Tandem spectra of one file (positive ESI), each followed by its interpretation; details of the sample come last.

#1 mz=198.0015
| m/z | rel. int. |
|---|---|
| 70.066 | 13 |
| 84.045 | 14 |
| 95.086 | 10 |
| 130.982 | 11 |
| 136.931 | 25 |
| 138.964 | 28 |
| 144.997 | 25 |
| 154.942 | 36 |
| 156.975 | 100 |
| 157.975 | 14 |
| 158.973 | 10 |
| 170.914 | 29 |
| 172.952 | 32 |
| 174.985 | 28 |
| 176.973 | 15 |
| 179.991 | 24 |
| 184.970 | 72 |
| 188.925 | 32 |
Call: Reads as inorganic or metal-containing ion. Confidence 0.65. It comes off at 0.3 min.

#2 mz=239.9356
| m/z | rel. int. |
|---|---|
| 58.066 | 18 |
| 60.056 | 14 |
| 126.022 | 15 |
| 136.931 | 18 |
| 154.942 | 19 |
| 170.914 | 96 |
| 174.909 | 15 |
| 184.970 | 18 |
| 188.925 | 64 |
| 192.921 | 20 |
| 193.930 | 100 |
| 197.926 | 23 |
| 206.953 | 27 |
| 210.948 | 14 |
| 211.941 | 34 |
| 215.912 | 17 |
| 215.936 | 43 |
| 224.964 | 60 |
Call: Reads as inorganic or metal-containing ion. Confidence 0.65. It comes off at 0.3 min.

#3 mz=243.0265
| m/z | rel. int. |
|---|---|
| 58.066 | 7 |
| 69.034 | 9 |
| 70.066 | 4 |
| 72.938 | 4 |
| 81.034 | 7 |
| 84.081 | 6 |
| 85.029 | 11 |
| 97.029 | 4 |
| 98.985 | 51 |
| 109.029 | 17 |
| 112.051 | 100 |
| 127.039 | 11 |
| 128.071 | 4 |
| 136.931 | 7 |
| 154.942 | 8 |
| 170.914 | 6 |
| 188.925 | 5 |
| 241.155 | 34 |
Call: Ion formula C6H12O8P+; adduct and structure open. Another ion of the same compound would help confirm this. It comes off at 0.3 min.

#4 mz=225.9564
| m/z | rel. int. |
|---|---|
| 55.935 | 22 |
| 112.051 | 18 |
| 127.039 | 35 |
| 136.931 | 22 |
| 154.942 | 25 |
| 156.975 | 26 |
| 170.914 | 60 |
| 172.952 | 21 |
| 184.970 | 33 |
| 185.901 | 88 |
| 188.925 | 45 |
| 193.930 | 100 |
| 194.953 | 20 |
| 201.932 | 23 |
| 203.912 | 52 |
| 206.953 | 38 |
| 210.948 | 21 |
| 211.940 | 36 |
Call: Reads as inorganic or metal-containing ion. Confidence 0.80. It comes off at 0.3 min.

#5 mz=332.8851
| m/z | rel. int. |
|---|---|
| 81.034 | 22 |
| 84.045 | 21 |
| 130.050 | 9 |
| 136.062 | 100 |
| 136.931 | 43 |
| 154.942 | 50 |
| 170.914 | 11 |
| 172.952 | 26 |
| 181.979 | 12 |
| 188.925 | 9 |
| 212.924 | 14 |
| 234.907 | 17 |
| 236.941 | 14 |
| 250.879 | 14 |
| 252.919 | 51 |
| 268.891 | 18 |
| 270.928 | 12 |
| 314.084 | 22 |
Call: Reads as inorganic or metal-containing ion. Confidence 0.65. It comes off at 0.4 min.

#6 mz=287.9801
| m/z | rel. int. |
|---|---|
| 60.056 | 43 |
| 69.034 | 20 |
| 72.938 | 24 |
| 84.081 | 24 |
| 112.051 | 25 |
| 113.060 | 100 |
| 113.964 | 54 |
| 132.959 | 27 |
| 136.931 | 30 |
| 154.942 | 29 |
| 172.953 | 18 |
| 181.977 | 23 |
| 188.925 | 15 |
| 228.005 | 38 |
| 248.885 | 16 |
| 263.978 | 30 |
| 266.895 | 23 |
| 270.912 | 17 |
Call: Reads as inorganic or metal-containing ion. This scan alone may not settle the call. Confidence 0.78. It comes off at 0.4 min.

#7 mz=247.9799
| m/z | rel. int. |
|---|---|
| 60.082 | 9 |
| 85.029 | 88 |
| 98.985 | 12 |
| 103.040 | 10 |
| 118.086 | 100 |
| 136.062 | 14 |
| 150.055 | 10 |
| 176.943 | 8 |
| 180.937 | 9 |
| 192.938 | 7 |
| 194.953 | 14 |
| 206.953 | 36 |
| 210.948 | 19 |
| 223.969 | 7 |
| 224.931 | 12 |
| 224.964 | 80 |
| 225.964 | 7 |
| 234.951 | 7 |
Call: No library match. No formula scored well. It comes off at 0.4 min.

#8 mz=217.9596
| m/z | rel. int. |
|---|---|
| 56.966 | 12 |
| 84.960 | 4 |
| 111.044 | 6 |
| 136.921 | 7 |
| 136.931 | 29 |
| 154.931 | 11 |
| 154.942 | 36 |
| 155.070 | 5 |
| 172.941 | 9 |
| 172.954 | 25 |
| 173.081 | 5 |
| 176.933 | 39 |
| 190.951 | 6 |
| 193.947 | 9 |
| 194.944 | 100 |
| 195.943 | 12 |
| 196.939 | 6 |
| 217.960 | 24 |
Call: Reads as inorganic or metal-containing ion. Confidence 0.80. It comes off at 0.9 min.

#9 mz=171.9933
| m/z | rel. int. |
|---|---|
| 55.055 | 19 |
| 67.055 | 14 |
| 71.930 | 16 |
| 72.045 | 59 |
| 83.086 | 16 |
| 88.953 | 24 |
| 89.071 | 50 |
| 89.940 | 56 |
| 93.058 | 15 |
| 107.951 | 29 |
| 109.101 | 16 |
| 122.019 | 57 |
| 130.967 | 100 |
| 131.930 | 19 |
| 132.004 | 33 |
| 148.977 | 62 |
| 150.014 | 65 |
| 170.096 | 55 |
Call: Reads as inorganic or metal-containing ion. Confidence 0.80. It comes off at 2.3 min.

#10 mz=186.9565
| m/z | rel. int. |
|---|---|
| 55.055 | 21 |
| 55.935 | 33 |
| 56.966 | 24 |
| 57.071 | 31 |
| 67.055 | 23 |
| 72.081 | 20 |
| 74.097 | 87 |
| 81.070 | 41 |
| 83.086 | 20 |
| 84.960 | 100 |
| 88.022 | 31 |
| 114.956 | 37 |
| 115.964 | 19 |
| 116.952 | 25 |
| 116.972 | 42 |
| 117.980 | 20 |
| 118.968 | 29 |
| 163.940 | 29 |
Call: Reads as inorganic or metal-containing ion. This scan alone may not settle the call. Confidence 0.78. It comes off at 2.4 min.

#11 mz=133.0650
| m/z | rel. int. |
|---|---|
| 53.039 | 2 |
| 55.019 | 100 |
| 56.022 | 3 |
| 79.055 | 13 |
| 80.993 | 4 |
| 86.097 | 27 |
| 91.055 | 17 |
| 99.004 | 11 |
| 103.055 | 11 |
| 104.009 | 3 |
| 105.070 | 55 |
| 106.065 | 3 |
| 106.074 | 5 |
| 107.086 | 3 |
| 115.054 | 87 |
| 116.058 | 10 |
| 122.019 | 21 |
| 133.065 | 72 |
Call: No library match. No formula scored well. Neutral losses: H2O to 115.054, CO to 105.070, C2H2O to 91.055, C6H6 to 55.019. Small ions: 115.054 C9H7+, 105.070 C8H9+, 103.055 C8H7+, 91.055 C7H7+, 86.097 C5H12N+, 79.055 C6H7+, 55.019 C3H3O+. It comes off at 2.5 min.

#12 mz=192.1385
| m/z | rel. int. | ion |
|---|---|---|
| 57.071 | 20 | C4H9+ (loss of C8H9NO) |
| 67.055 | 23 | C5H7+ (loss of C7H11NO) |
| 79.055 | 21 | C6H7+ (loss of C6H11NO) |
| 81.070 | 31 | C6H9+ (loss of C6H9NO) |
| 91.055 | 30 | C7H7+ (loss of C5H11NO) |
| 93.070 | 29 | C7H9+ (loss of C5H9NO) |
| 95.086 | 33 | C7H11+ (loss of C5H7NO) |
| 105.070 | 35 | C8H9+ (loss of C4H9NO) |
| 107.086 | 22 | C8H11+ (loss of C4H7NO) |
| 116.966 | 21 |  |
| 119.049 | 100 | C8H7O+ (loss of C4H11N) |
| 119.086 | 30 | C9H11+ (loss of C3H7NO) |
| 133.101 | 29 | C10H13+ (loss of C2H5NO) |
| 135.044 | 59 |  |
| 139.982 | 32 |  |
| 167.977 | 53 |  |
| 175.148 | 35 |  |
| 192.138 | 80 | C12H18NO+ precursor |
Call: Ion C12H18NO+, likely [M+H]+ of C12H17NO; structure open. This scan alone may not settle the call. Confidence 0.79. It comes off at 2.6 min.
Chance of each structure for C12H17NO [M+H]+: DEET, CCN(CC)C(=O)c1cccc(C)c1 (0.23) | other (0.77)

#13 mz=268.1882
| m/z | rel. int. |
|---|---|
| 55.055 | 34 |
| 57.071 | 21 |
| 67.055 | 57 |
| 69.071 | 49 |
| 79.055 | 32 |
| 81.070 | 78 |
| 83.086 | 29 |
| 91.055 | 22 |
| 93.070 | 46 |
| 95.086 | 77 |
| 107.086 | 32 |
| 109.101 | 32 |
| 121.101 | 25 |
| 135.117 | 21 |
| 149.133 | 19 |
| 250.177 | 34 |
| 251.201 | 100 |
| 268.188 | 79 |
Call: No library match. No formula scored well. Small ions: 83.086 C6H11+, 69.071 C5H9+, 67.055 C5H7+, 57.071 C4H9+, 55.055 C4H7+. It comes off at 2.6 min.

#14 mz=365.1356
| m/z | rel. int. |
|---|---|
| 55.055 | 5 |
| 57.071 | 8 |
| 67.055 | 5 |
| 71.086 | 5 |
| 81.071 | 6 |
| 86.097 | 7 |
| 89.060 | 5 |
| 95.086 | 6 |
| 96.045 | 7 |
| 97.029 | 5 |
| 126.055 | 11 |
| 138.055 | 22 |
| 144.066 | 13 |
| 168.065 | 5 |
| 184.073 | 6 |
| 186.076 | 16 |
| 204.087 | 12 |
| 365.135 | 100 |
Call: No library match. No formula scored well. Small ions: 144.066 C6H10NO3+, 126.055 C6H8NO2+, 97.029 C5H5O2+, 96.045 C5H6NO+, 95.086 C7H11+, 89.060 C4H9O2+, 86.097 C5H12N+, 81.071 C6H9+, 71.086 C5H11+, 67.055 C5H7+, 57.071 C4H9+, 55.055 C4H7+. It comes off at 3.0 min.

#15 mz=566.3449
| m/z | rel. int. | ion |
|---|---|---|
| 57.034 | 7 | C3H5O+ |
| 57.071 | 23 | C4H9+ |
| 60.081 | 7 | C3H10N+ |
| 67.055 | 7 | C5H7+ |
| 71.086 | 16 | C5H11+ |
| 81.070 | 10 | C6H9+ |
| 85.029 | 61 | C4H5O2+ |
| 85.102 | 8 | C6H13+ |
| 86.097 | 28 | C5H12N+ |
| 95.086 | 11 | C7H11+ |
| 104.107 | 23 | C5H14NO+ |
| 109.102 | 5 | C8H13+ |
| 125.000 | 16 | C2H6O4P+ |
| 159.065 | 6 | C7H11O4+ |
| 184.073 | 70 | C5H15NO4P+ |
| 341.304 | 6 |  |
| 425.326 | 100 |  |
| 426.329 | 24 |  |
Call: Ion formula C27H53NO9P+; adduct and structure open. Likely class: Glycerophospholipids. Confidence 0.96. It comes off at 3.0 min.

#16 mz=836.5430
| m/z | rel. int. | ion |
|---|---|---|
| 60.081 | 6 |  |
| 67.055 | 4 |  |
| 71.074 | 3 |  |
| 71.086 | 2 |  |
| 79.055 | 2 |  |
| 81.070 | 3 |  |
| 86.097 | 33 |  |
| 91.055 | 4 |  |
| 93.070 | 2 |  |
| 95.086 | 3 |  |
| 98.985 | 4 |  |
| 104.107 | 2 |  |
| 105.070 | 2 |  |
| 125.000 | 21 | C2H6O4P+ |
| 184.073 | 100 | C5H15NO4P+ |
| 185.077 | 6 |  |
| 651.534 | 8 |  |
| 652.534 | 3 |  |
Call: Tentative composition C46H79NO10P+. This spectrum alone may not be enough to confirm it. Confidence 0.54. It comes off at 3.9 min.

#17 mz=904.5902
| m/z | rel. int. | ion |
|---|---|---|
| 67.055 | 91 | C5H7+ |
| 69.071 | 50 | C5H9+ |
| 71.086 | 38 | C5H11+ |
| 79.055 | 39 | C6H7+ |
| 81.070 | 92 | C6H9+ |
| 83.086 | 33 | C6H11+ |
| 86.097 | 32 | C5H12N+ |
| 91.054 | 36 | C7H7+ |
| 93.070 | 42 | C7H9+ |
| 95.086 | 83 | C7H11+ |
| 109.102 | 33 | C8H13+ |
| 184.073 | 89 | C5H15NO4P+ |
| 341.305 | 33 | C21H41O3+ |
| 603.534 | 77 |  |
| 604.537 | 37 |  |
| 605.550 | 37 |  |
| 627.534 | 100 |  |
| 628.538 | 41 |  |
Call: Tentative composition C47H87NO13P+. Confidence 0.72. It comes off at 4.0 min.

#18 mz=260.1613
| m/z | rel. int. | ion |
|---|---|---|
| 56.050 | 100 | C3H6N+ |
| 58.066 | 89 | C3H8N+ |
| 68.050 | 45 | C4H6N+ (loss of C8H12N6) |
| 95.061 | 54 | C5H7N2+ (loss of C7H11N5) |
| 97.076 | 49 | C5H9N2+ (loss of C7H9N5) |
| 109.077 | 59 | C6H9N2+ (loss of C6H9N5) |
| 110.071 | 67 | C5H8N3+ (loss of C7H10N4) |
| 112.087 | 74 | C5H10N3+ (loss of C7H8N4) |
| 122.071 | 52 | C6H8N3+ (loss of C6H10N4) |
| 124.087 | 62 | C6H10N3+ (loss of C6H8N4) |
| 134.071 | 45 | C7H8N3+ (loss of C5H10N4) |
| 136.087 | 73 | C7H10N3+ (loss of C5H8N4) |
| 149.082 | 46 | C7H9N4+ (loss of C5H9N3) |
| 151.098 | 48 | C7H11N4+ (loss of C5H7N3) |
| 161.082 | 58 | C8H9N4+ (loss of C4H9N3) |
| 177.114 | 52 |  |
| 258.278 | 83 |  |
| 260.163 | 92 | C12H18N7+ precursor |
Call: Tentative composition C12H18N7+. Another ion of the same compound would help confirm this. Confidence 0.86. It comes off at 4.3 min.

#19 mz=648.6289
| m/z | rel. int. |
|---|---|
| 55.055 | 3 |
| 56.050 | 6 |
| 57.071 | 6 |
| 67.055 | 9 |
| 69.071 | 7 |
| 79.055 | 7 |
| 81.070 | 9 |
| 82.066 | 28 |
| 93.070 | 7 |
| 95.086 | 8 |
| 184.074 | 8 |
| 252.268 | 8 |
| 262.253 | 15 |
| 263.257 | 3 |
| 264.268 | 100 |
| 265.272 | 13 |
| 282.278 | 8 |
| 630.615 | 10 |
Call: Ion formula C42H82NO3+; adduct and structure open. It comes off at 4.8 min.

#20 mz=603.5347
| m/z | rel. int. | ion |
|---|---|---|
| 55.055 | 11 | C4H7+ |
| 57.071 | 20 | C4H9+ |
| 67.055 | 29 | C5H7+ |
| 69.071 | 14 | C5H9+ |
| 71.086 | 7 | C5H11+ |
| 79.055 | 10 | C6H7+ |
| 81.070 | 26 | C6H9+ |
| 82.066 | 21 |  |
| 83.086 | 12 | C6H11+ |
| 93.071 | 11 | C7H9+ |
| 95.086 | 22 | C7H11+ |
| 109.101 | 11 | C8H13+ |
| 252.269 | 8 |  |
| 262.253 | 11 |  |
| 264.268 | 100 |  |
| 265.274 | 8 |  |
| 282.278 | 9 |  |
| 603.535 | 24 | C39H71O4+ precursor |
Call: Ion formula C39H71O4+; adduct and structure open. Likely class: Glycerolipids. Confidence 0.93. It comes off at 4.9 min.

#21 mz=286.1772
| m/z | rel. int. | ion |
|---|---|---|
| 56.050 | 8 | C3H6N+ |
| 57.071 | 7 | C4H9+ |
| 58.066 | 7 | C3H8N+ |
| 69.034 | 16 | C4H5O+ |
| 110.072 | 9 | C5H8N3+ (loss of C8H16O4) |
| 113.060 | 100 | C6H9O2+ (loss of C7H15N3O2) |
| 115.965 | 11 |  |
| 116.972 | 10 |  |
| 122.071 | 7 | C6H8N3+ (loss of C7H16O4) |
| 136.087 | 8 | C7H10N3+ (loss of C6H14O4) |
| 210.884 | 11 |  |
| 233.900 | 12 |  |
| 238.879 | 7 |  |
| 243.884 | 8 |  |
| 261.895 | 18 |  |
| 284.294 | 10 |  |
| 284.331 | 6 |  |
| 286.177 | 8 | C13H24N3O4+ precursor |
Call: Ion C13H24N3O4+, likely [M+H]+ of C13H23N3O4; structure open. Confidence 0.73. It comes off at 5.0 min.

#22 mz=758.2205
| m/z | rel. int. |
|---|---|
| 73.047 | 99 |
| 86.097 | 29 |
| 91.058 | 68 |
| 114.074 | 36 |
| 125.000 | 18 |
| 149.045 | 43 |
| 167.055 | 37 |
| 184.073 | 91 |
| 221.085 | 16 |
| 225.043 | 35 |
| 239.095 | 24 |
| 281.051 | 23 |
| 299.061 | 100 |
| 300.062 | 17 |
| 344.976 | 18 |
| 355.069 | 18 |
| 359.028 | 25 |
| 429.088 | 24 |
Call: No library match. No formula scored well. Small ions: 149.045 C5H9O5+, 86.097 C5H12N+. It comes off at 5.1 min.

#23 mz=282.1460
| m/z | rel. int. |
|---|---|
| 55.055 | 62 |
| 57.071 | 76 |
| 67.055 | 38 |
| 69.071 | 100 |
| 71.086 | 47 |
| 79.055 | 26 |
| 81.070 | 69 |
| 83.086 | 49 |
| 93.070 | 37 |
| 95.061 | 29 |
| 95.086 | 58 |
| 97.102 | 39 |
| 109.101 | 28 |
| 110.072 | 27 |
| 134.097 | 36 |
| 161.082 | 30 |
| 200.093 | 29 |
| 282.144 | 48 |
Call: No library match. Tentative formulas, best first: C11H25NO5P+, score 0.33; C14H16N7+, score 0.19. Small ions: 161.082 C8H9N4+, 134.097 C9H12N+, 110.072 C5H8N3+, 109.101 C8H13+, 97.102 C7H13+, 95.086 C7H11+, 95.061 C5H7N2+, 93.070 C7H9+, 83.086 C6H11+, 81.070 C6H9+, 79.055 C6H7+, 71.086 C5H11+, 69.071 C5H9+, 67.055 C5H7+, 57.071 C4H9+, 55.055 C4H7+. It comes off at 5.4 min.

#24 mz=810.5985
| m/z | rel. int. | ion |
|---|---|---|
| 57.071 | 7 | C4H9+ |
| 60.082 | 6 | C3H10N+ |
| 67.055 | 10 | C5H7+ |
| 69.071 | 5 | C5H9+ |
| 71.074 | 9 |  |
| 71.086 | 4 | C5H11+ |
| 79.055 | 4 | C6H7+ |
| 81.070 | 10 | C6H9+ |
| 83.086 | 4 | C6H11+ |
| 86.097 | 58 | C5H12N+ |
| 95.086 | 8 | C7H11+ |
| 120.966 | 6 |  |
| 125.000 | 22 | C2H6O4P+ |
| 146.982 | 25 |  |
| 184.073 | 100 | C5H15NO4P+ |
| 185.077 | 5 |  |
| 207.998 | 18 |  |
| 627.530 | 9 |  |
Call: Ion C46H85NO8P+, likely [M+H]+ of C46H84NO8P; structure open. Likely class: Glycerophospholipids. Confidence 0.90. It comes off at 5.6 min.

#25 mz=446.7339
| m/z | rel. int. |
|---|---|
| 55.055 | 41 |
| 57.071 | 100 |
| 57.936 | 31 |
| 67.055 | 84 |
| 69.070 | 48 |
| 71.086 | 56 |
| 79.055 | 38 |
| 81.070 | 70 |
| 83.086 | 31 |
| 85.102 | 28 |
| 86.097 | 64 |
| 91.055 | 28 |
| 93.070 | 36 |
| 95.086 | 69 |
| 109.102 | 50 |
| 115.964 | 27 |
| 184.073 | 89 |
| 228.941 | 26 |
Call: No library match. No formula scored well. Small ions: 109.102 C8H13+, 95.086 C7H11+, 93.070 C7H9+, 91.055 C7H7+, 86.097 C5H12N+, 85.102 C6H13+, 83.086 C6H11+, 81.070 C6H9+, 79.055 C6H7+, 71.086 C5H11+, 69.070 C5H9+, 67.055 C5H7+, 57.071 C4H9+, 55.055 C4H7+. It comes off at 5.7 min.

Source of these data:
Organism: Mus musculus
Acquired on: Q Exactive
Study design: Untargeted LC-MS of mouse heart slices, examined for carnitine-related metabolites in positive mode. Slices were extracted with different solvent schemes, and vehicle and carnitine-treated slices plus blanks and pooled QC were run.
This injection: extract: methanol-water (1:1); latitude and longitude as deposited: 35.19 N, 97.44 W; material: heart slices; method: C8 column, positive mode, Q Exactive
Study: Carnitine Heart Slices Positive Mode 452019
